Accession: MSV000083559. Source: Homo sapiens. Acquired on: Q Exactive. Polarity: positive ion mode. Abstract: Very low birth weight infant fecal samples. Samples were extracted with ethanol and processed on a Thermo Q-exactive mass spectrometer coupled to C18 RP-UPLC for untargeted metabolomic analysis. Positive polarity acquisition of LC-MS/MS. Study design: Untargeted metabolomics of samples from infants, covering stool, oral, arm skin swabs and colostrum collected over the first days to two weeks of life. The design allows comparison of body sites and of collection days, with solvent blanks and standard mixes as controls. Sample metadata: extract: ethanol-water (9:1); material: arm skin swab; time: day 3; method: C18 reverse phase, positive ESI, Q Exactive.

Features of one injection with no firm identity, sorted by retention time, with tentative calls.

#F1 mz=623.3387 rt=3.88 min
- Main peaks [over 15%]: 81.070 [C6H9+] / 95.086 [C7H11+] / 109.101 [C8H13+] / 125.096 [C8H13O+] / 133.102 [C10H13+] / 140.068 / 173.096 [C12H13O+] / 227.128 [C12H19O4+] / 395.333 [C28H43O+] / 623.339 [C31H52NaO11+ (precursor)]
Annotation: C31H52NaO11+; most likely C31H52O11 as [M+Na]+. No structure assigned. This scan alone may not settle the call. Confidence 0.76.

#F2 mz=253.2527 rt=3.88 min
- Main peaks [over 15%]: 57.070 [C4H9+] / 69.070 [C5H9+] / 71.086 [C5H11+] / 81.070 [C6H9+] / 85.101 [C6H13+] / 87.044 / 95.086 [C7H11+] / 109.101 [C8H13+] / 172.097 / 253.252 [C17H33O+ (precursor)]
Annotation: Ion formula C17H33O+; adduct and structure open. This scan alone may not settle the call. Confidence 0.96.

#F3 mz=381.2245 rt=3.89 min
- Main peaks [over 15%]: 71.086 [C5H11+] / 81.070 [C6H9+] / 93.070 [C7H9+] / 95.086 [C7H11+] / 99.081 [C6H11O+] / 107.086 [C8H11+] / 109.101 [C8H13+] / 163.076 [C10H11O2+] / 381.225 [C19H34NaO6+ (precursor)]
- Other peaks [up to 15%]: 119.086 [C9H11+]
Annotation: Tentative composition C19H34NaO6+. Another ion of the same compound would help confirm this. Confidence 0.83.

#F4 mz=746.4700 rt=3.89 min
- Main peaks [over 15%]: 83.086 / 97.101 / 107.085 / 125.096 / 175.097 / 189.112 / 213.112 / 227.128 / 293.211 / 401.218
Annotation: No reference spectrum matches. Tentative formulas, best first: C38H68NO13+ 0.18. Fragments with one fitting formula: 107.085 C8H11+, 97.101 C7H13+, 83.086 C6H11+.

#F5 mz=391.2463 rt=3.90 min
- Main peaks [over 15%]: 149.024 [C8H5O3+] / 149.060 [C9H9O2+] / 391.247 [C21H36NaO5+ (precursor)]
- Other peaks [up to 15%]: 57.070 [C4H9+] / 71.086 [C5H11+] / 81.070 [C6H9+] / 95.086 [C7H11+] / 105.034 [C7H5O+] / 163.076 [C10H11O2+] / 165.055 [C9H9O3+]
Annotation: C21H36NaO5+; most likely C21H36O5 as [M+Na]+. No structure assigned. This scan alone may not settle the call. Confidence 0.85.

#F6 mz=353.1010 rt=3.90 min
- Main peaks [over 15%]: 233.079 [C11H14NaO4+]
- Other peaks [up to 15%]: 67.055 [C5H7+] / 71.086 [C5H11+] / 81.070 [C6H9+] / 93.070 [C7H9+] / 95.086 [C7H11+] / 107.086 [C8H11+] / 121.101 [C9H13+] / 234.082 / 261.221
Annotation: Tentative composition C18H18NaO6+. Confidence 0.58.

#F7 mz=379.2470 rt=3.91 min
- Main peaks [over 15%]: 95.086 [C7H11+] / 209.118 [C12H17O3+] / 337.106 / 379.246 [C22H35O5+ (precursor)]
- Other peaks [up to 15%]: 81.070 [C6H9+] / 93.070 [C7H9+] / 107.086 [C8H11+] / 109.101 [C8H13+] / 121.102 [C9H13+] / 125.096 [C8H13O+]
Annotation: C22H35O5+; most likely C22H34O5 as [M+H]+. No structure assigned. This scan alone may not settle the call. Confidence 0.74.

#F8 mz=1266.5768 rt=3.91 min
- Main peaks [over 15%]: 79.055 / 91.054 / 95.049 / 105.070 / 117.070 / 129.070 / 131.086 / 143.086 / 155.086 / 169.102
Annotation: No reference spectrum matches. No formula scored well. Fragments with one fitting formula: 169.102 C13H13+, 155.086 C12H11+, 143.086 C11H11+, 131.086 C10H11+, 129.070 C10H9+, 117.070 C9H9+, 105.070 C8H9+, 91.054 C7H7+, 79.055 C6H7+. Commonly read as 91.054 (benzyl or tropylium), though other structures fit.

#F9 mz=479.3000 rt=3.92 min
- Main peaks [over 15%]: 81.070 [C6H9+] / 93.070 [C7H9+] / 95.086 [C7H11+] / 107.086 [C8H11+] / 109.101 [C8H13+] / 123.081 [C8H11O+] / 125.096 [C8H13O+] / 479.301 [C27H43O7+ (precursor)]
- Other peaks [up to 15%]: 99.044 [C5H7O2+] / 99.081 [C6H11O+]
Annotation: Tentative composition C27H43O7+. Another ion of the same compound would help confirm this. Confidence 0.72.

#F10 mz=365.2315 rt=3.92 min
- Main peaks [over 15%]: 89.060 / 179.011 / 249.147 [C15H21O3+] / 267.159 [C15H23O4+ (loss of C6H10O)] / 365.230 [C21H33O5+ (precursor)]
- Other peaks [up to 15%]: 71.086 [C5H11+] / 95.086 [C7H11+] / 133.086 / 151.097 [C6H15O4+] / 209.118 [C12H17O3+]
Annotation: Tentative composition C21H33O5+. This scan alone may not settle the call. Confidence 0.81.

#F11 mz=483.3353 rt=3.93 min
- Main peaks [over 15%]: 81.070 [C6H9+] / 95.086 [C7H11+] / 123.081 [C8H11O+] / 125.096 [C8H13O+] / 180.990 / 429.301 [C27H41O4+ (loss of 3 H2O)] / 430.304 / 447.310 [C27H43O5+ (loss of 2 H2O)] / 448.314 / 465.322 [C27H45O6+ (loss of H2O)]
Annotation: Tentative composition C27H47O7+. This scan alone may not settle the call. Confidence 0.69.

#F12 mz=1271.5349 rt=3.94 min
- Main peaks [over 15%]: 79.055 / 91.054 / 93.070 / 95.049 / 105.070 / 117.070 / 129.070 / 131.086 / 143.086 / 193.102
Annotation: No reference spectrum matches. No formula scored well. Fragments with one fitting formula: 143.086 C11H11+, 131.086 C10H11+, 129.070 C10H9+, 117.070 C9H9+, 105.070 C8H9+, 93.070 C7H9+, 91.054 C7H7+, 79.055 C6H7+. Commonly read as 91.054 (benzyl or tropylium), though other structures fit.

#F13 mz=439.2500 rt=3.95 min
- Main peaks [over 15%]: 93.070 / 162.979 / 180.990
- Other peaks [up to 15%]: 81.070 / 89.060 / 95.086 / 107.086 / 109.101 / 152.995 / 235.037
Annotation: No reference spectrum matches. No formula scored well. Fragments with one fitting formula: 109.101 C8H13+, 107.086 C8H11+, 95.086 C7H11+, 93.070 C7H9+, 89.060 C4H9O2+, 81.070 C6H9+.

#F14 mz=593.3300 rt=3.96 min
- Main peaks [over 15%]: 89.060 [C4H9O2+] / 95.086 [C7H11+] / 97.101 [C7H13+] / 107.086 [C8H11+] / 109.101 [C8H13+] / 123.080 [C8H11O+] / 125.096 [C8H13O+] / 189.113 [C9H17O4+] / 227.128 [C12H19O4+] / 245.138 [C12H21O5+]
Annotation: C30H50NaO10+; most likely C30H50O10 as [M+Na]+. No structure assigned. Another ion of the same compound would help confirm this. Confidence 0.78.

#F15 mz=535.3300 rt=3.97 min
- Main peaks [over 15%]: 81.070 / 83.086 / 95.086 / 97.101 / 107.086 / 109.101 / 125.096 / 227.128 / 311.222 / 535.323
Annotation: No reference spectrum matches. Tentative formulas, best first: C30H47O8+ 0.15. Fragments with one fitting formula: 109.101 C8H13+, 107.086 C8H11+, 97.101 C7H13+, 95.086 C7H11+, 83.086 C6H11+, 81.070 C6H9+.
